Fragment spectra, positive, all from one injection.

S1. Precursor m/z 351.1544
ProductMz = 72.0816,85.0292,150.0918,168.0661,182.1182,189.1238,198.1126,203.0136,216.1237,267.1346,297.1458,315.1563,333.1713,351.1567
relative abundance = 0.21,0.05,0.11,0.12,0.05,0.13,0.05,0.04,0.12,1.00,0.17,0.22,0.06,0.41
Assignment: Best ion formula, uncertain: C17H23N2O6+. This ion alone may not settle the call. Estimated probability 0.72. Retention time: 204 s.
Peak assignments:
- m/z 72.0816 C4H10N+
- m/z 85.0292 C4H5O2+
- m/z 150.0918 C9H12NO+
- m/z 168.0661 C8H10NO3+ (loss of C9H13NO3)
- m/z 182.1182 C10H16NO2+ (loss of C7H7NO4)
- m/z 189.1238 C8H17N2O3+ (loss of C9H6O3)
- m/z 198.1126 C10H16NO3+ (loss of C7H7NO3)
- m/z 216.1237 C10H18NO4+ (loss of C7H5NO2)
- m/z 267.1346 C13H19N2O4+ (loss of C4H4O2)
- m/z 297.1458 C14H21N2O5+ (loss of C3H2O)
- m/z 351.1567 C17H23N2O6+ precursor

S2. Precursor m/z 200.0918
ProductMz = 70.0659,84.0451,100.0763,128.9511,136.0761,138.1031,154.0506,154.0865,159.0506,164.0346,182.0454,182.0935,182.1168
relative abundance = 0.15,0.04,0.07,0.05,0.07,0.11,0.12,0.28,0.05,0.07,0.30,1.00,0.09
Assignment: Best ion formula, uncertain: C9H14NO4+. Retention time: 204 s.

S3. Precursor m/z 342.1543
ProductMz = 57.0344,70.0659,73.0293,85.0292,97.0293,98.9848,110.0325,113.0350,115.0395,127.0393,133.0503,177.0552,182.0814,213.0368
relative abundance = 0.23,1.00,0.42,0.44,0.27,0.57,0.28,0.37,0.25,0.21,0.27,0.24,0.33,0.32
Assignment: By mass alone: 133.0503 C5H9O4+, 127.0393 C6H7O3+, 115.0395 C5H7O3+, 113.0350 C4H5N2O2+, 97.0293 C5H5O2+, 85.0292 C4H5O2+, 73.0293 C3H5O2+, 70.0659 C4H8N+. Formula: undetermined. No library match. Retention time: 204 s.

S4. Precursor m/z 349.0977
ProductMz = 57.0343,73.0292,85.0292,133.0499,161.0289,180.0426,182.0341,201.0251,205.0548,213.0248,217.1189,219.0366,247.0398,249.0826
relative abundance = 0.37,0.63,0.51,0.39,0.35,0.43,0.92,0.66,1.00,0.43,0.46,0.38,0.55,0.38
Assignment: By mass alone: 85.0292 C4H5O2+, 73.0292 C3H5O2+, 57.0343 C3H5O+. Formula: undetermined. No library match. Retention time: 207 s.

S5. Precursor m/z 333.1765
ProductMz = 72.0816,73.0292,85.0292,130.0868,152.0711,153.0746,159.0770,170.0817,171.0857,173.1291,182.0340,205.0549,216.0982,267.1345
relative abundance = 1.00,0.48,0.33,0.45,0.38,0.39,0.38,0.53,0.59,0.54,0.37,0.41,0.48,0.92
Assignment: By mass alone: 173.1291 C8H17N2O2+, 170.0817 C8H12NO3+, 159.0770 C6H11N2O3+, 152.0711 C8H10NO2+, 130.0868 C6H12NO2+, 85.0292 C4H5O2+, 73.0292 C3H5O2+, 72.0816 C4H10N+. Formula: undetermined. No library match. Retention time: 205 s.

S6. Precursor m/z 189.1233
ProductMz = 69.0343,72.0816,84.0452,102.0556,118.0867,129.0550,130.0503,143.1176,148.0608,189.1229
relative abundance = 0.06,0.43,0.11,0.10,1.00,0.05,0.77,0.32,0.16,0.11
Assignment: Likely formula C8H16N2O3 ([M+H]+, ion C8H17N2O3+). Estimated probability 0.73. Retention time: 204 s.
Peak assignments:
- m/z 69.0343 C4H5O+ (loss of C4H12N2O2)
- m/z 72.0816 C4H10N+ (loss of C4H7NO3)
- m/z 84.0452 C4H6NO+ (loss of C4H11NO2)
- m/z 102.0556 C4H8NO2+ (loss of C4H9NO)
- m/z 118.0867 C5H12NO2+ (loss of C3H5NO)
- m/z 129.0550 C6H9O3+ (loss of C2H8N2)
- m/z 130.0503 C5H8NO3+ (loss of C3H9N)
- m/z 143.1176 C7H15N2O+ (loss of CH2O2)
- m/z 189.1229 C8H17N2O3+ precursor

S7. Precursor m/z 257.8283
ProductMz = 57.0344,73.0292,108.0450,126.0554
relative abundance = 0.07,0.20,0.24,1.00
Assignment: Formula: undetermined. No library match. Retention time: 204 s.

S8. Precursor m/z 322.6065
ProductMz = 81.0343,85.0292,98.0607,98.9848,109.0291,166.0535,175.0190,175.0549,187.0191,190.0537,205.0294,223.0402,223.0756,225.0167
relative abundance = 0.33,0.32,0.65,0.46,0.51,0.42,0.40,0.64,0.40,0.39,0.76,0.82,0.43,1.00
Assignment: By mass alone: 109.0291 C6H5O2+, 98.0607 C5H8NO+, 85.0292 C4H5O2+, 81.0343 C5H5O+. Formula: undetermined. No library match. Retention time: 203 s.

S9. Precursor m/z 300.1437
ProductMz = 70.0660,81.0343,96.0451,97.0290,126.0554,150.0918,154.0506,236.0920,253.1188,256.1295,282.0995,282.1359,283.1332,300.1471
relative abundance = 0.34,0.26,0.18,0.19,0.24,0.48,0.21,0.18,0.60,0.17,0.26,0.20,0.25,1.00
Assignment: Best ion formula, uncertain: C14H22NO6+. Estimated probability 0.72. Retention time: 204 s.
Peak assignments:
- m/z 70.0660 C4H8N+
- m/z 81.0343 C5H5O+
- m/z 96.0451 C5H6NO+
- m/z 97.0290 C5H5O2+
- m/z 126.0554 C6H8NO2+ (loss of C8H14O4)
- m/z 150.0918 C9H12NO+ (loss of C5H10O5)
- m/z 154.0506 C7H8NO3+ (loss of C7H14O3)
- m/z 236.0920 C12H14NO4+ (loss of C2H8O2)
- m/z 282.1359 C14H20NO5+ (loss of H2O)
- m/z 300.1471 C14H22NO6+ precursor

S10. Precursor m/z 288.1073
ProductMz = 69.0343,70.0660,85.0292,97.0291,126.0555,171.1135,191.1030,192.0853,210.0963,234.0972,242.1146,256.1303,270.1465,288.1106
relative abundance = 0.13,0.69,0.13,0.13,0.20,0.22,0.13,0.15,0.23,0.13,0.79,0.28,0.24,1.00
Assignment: Composition C12H18NO7+; not identified further. May be an in-source fragment. Retention time: 205 s.

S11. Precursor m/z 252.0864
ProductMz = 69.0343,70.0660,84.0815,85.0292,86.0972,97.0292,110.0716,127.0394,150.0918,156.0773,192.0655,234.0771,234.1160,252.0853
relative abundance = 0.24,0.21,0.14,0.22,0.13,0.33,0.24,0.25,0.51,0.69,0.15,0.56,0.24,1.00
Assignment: Neutral losses: H2O to 234.0771, C2H4O2 to 192.0655. By mass alone: 156.0773 C6H10N3O2+, 150.0918 C9H12NO+, 127.0394 C6H7O3+, 110.0716 C5H8N3+, 97.0292 C5H5O2+, 86.0972 C5H12N+, 85.0292 C4H5O2+, 84.0815 C5H10N+, 70.0660 C4H8N+, 69.0343 C4H5O+. Formula: undetermined. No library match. Retention time: 203 s.

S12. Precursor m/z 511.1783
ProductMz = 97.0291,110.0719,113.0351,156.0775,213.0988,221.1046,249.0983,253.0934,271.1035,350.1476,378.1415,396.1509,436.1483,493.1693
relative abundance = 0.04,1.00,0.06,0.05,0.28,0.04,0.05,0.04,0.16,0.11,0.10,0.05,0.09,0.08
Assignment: Likely formula C20H26N6O10 ([M+H]+, ion C20H27N6O10+). Estimated probability 0.79. Retention time: 205 s.
Peak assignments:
- m/z 97.0291 C5H5O2+
- m/z 110.0719 C5H8N3+
- m/z 113.0351 C4H5N2O2+
- m/z 156.0775 C6H10N3O2+
- m/z 221.1046 C10H13N4O2+
- m/z 249.0983 C10H17O7+
- m/z 271.1035 C9H19O9+
- m/z 350.1476 C15H20N5O5+ (loss of C5H7NO5)
- m/z 436.1483 C18H22N5O8+ (loss of C2H5NO2)
- m/z 493.1693 C20H25N6O9+ (loss of H2O)

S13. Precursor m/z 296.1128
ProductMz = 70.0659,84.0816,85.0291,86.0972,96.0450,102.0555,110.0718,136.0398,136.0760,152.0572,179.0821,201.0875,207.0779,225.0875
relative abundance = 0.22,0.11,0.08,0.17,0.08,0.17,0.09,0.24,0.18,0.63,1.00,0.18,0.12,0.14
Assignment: Best ion formula, uncertain: C14H18NO6+. Much of the strong signal is not assigned to this ion. Retention time: 205 s.

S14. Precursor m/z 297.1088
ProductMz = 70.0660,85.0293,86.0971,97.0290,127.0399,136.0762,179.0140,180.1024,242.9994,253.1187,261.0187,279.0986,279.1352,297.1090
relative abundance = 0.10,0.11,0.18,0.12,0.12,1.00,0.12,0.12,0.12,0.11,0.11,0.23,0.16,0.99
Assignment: Neutral losses: H2O to 279.0986. Formula candidates: C13H17N2O6+ (66% of fragment height). Top candidate: [M+H]+ of C13H16N2O6. Assuming C13H17N2O6+: main product ions: 279.0986 C13H15N2O5+, 253.1187 C12H17N2O4+, 180.1024 C10H14NO2+, 136.0762 C8H10NO+, 127.0399 C6H7O3+, 97.0290 C5H5O2+, 86.0971 C5H12N+, 85.0293 C4H5O2+, 70.0660 C4H8N+. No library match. Retention time: 206 s.

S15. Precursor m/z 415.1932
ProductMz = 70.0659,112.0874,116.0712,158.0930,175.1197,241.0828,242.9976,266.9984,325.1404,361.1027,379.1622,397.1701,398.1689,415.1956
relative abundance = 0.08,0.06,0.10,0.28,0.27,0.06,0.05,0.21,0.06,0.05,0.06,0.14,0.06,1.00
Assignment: Neutral losses: NH3 to 398.1689. By mass alone: 158.0930 C6H12N3O2+, 116.0712 C5H10NO2+, 112.0874 C5H10N3+, 70.0659 C4H8N+. Formula: undetermined. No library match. Retention time: 205 s.

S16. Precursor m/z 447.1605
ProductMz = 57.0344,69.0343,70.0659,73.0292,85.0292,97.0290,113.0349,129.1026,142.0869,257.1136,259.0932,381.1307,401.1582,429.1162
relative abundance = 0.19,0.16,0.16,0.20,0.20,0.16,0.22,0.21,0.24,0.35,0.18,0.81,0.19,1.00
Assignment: Best ion formula, uncertain: C18H27N2O11+. Estimated probability 0.57. Retention time: 204 s.
Peak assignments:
- m/z 57.0344 C3H5O+
- m/z 69.0343 C4H5O+
- m/z 70.0659 C4H8N+
- m/z 73.0292 C3H5O2+
- m/z 85.0292 C4H5O2+
- m/z 97.0290 C5H5O2+
- m/z 113.0349 C4H5N2O2+
- m/z 129.1026 C6H13N2O+
- m/z 142.0869 C7H12NO2+
- m/z 257.1136 C11H17N2O5+ (loss of C7H10O6)
- m/z 259.0932 C10H15N2O6+ (loss of C8H12O5)
- m/z 381.1307 C17H21N2O8+ (loss of CH6O3)
- m/z 401.1582 C17H25N2O9+ (loss of CH2O2)

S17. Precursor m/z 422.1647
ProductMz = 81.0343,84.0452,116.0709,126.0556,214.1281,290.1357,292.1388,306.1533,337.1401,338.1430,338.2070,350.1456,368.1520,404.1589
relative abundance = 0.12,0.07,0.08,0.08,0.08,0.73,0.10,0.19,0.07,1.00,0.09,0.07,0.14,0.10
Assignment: By mass alone: 126.0556 C6H8NO2+, 116.0709 C5H10NO2+, 84.0452 C4H6NO+, 81.0343 C5H5O+. Formula: undetermined. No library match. Retention time: 205 s.

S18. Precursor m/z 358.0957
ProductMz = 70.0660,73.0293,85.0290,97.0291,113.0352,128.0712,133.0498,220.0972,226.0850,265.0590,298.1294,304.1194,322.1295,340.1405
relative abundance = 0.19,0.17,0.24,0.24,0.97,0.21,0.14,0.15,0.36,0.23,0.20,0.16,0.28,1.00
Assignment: By mass alone: 128.0712 C6H10NO2+, 113.0352 C4H5N2O2+, 97.0291 C5H5O2+, 85.0290 C4H5O2+, 73.0293 C3H5O2+, 70.0660 C4H8N+. Formula: undetermined. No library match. Retention time: 204 s.

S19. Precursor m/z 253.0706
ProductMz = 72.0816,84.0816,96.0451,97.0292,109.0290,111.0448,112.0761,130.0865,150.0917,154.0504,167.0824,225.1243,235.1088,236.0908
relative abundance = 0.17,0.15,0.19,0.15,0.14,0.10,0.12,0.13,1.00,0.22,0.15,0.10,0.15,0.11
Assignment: By mass alone: 111.0448 C6H7O2+, 109.0290 C6H5O2+, 97.0292 C5H5O2+, 96.0451 C5H6NO+, 72.0816 C4H10N+. Formula: undetermined. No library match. Retention time: 206 s.

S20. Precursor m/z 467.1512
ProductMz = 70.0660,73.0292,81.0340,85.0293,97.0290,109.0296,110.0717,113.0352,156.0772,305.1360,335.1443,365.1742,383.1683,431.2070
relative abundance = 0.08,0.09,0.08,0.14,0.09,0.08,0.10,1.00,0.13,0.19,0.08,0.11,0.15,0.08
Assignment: By mass alone: 156.0772 C6H10N3O2+, 113.0352 C4H5N2O2+, 110.0717 C5H8N3+, 97.0290 C5H5O2+, 85.0293 C4H5O2+, 81.0340 C5H5O+, 73.0292 C3H5O2+, 70.0660 C4H8N+. Formula: undetermined. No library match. Retention time: 205 s.

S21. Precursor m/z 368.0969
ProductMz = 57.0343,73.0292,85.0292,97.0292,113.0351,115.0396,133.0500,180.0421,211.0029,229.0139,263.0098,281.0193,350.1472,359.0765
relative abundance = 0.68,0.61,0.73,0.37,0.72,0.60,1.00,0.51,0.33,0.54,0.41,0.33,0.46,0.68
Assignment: Best ion formula, uncertain: C16H18NO9+. Estimated probability 0.56. Retention time: 206 s.
Peak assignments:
- m/z 57.0343 C3H5O+
- m/z 73.0292 C3H5O2+
- m/z 85.0292 C4H5O2+
- m/z 97.0292 C5H5O2+
- m/z 115.0396 C5H7O3+
- m/z 133.0500 C5H9O4+
- m/z 180.0421 C9H8O4+•

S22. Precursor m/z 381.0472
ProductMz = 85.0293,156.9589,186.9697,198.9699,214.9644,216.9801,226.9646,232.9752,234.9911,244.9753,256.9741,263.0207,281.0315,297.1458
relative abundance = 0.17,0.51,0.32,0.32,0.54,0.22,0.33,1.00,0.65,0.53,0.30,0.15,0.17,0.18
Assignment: Neutral losses: C6H10O4 to 234.9911. By mass alone: 85.0293 C4H5O2+. Formula candidates: C12H14N4NaO7S+ (86% of fragment height). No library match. Retention time: 205 s.

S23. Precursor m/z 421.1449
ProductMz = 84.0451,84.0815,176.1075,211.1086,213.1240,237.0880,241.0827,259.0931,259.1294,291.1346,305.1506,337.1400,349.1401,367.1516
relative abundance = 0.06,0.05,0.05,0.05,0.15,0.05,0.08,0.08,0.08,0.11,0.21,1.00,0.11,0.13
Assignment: By mass alone: 84.0815 C5H10N+, 84.0451 C4H6NO+. Formula: undetermined. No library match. Retention time: 204 s.

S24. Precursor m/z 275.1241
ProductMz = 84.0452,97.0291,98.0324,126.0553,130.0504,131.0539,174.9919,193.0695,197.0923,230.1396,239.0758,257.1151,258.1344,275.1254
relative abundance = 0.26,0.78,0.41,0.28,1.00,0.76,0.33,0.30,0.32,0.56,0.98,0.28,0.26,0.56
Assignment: Best ion formula, uncertain: C11H19N2O6+. Retention time: 205 s.

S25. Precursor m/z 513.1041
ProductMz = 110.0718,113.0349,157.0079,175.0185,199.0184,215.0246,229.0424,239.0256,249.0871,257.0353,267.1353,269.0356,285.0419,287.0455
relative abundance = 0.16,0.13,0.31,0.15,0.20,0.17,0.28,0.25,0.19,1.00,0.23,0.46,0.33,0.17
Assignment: By mass alone: 113.0349 C4H5N2O2+, 110.0718 C5H8N3+. Formula: undetermined. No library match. Retention time: 203 s.

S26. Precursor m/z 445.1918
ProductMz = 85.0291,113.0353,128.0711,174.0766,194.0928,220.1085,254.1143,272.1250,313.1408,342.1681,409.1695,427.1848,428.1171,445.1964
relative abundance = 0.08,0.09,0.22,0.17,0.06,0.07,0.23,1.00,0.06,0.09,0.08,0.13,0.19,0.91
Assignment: By mass alone: 128.0711 C6H10NO2+, 113.0353 C4H5N2O2+, 85.0291 C4H5O2+. Formula candidates: C18H29N4O9+ (86% of fragment height). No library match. Retention time: 206 s.

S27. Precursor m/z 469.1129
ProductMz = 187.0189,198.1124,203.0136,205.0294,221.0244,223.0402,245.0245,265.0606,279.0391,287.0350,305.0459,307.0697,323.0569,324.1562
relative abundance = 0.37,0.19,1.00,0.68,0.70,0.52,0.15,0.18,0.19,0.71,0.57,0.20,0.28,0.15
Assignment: Neutral losses: C6H10O4 to 323.0569. Formula: undetermined. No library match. Retention time: 205 s.

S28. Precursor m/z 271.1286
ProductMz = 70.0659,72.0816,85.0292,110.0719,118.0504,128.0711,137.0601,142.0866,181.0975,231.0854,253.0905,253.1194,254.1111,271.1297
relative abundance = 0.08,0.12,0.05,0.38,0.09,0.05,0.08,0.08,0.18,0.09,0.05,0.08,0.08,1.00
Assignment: Best ion formula, uncertain: C12H19N2O5+. Estimated probability 0.56. Retention time: 205 s.
Peak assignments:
- m/z 70.0659 C4H8N+
- m/z 72.0816 C4H10N+ (loss of C8H9NO5)
- m/z 85.0292 C4H5O2+ (loss of C8H14N2O3)
- m/z 118.0504 C4H8NO3+ (loss of C8H11NO2)
- m/z 128.0711 C6H10NO2+ (loss of C6H9NO3)
- m/z 137.0601 C8H9O2+ (loss of C4H10N2O3)
- m/z 142.0866 C7H12NO2+ (loss of C5H7NO3)
- m/z 181.0975 C9H13N2O2+ (loss of C3H6O3)
- m/z 253.1194 C12H17N2O4+ (loss of H2O)
- m/z 271.1297 C12H19N2O5+ precursor

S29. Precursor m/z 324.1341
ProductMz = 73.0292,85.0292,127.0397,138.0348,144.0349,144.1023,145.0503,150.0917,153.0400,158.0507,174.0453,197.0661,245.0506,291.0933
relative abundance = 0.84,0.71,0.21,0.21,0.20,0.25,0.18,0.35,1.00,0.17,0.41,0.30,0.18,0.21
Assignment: By mass alone: 150.0917 C9H12NO+, 145.0503 C6H9O4+, 144.1023 C7H14NO2+, 127.0397 C6H7O3+, 85.0292 C4H5O2+, 73.0292 C3H5O2+. Formula: undetermined. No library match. Retention time: 204 s.

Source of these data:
Source given for the study: cereal vinegar sediment (food)
Instrument: Q Exactive HF-X
Study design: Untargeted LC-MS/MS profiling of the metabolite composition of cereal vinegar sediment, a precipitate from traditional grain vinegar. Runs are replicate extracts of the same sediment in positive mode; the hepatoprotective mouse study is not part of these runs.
Method: positive mode, HSS T3, Q Exactive HF-X
Material: cereal vinegar sediment
Extract: 80% methanol
Study: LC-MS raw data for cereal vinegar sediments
